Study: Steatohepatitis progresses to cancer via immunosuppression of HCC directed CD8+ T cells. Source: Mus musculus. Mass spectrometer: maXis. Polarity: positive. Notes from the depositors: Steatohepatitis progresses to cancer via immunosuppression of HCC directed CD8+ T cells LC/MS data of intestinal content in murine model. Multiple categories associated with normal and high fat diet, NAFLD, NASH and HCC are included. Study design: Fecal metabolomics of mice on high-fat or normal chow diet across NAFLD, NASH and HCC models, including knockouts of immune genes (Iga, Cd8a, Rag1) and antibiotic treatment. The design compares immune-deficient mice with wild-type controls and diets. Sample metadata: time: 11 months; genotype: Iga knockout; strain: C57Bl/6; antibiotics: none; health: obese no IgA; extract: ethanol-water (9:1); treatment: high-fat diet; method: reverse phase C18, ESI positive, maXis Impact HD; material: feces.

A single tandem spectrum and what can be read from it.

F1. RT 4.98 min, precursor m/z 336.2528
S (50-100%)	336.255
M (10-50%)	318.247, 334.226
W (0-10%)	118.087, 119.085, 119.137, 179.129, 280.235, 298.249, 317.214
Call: Tentative composition C20H34NO3+.
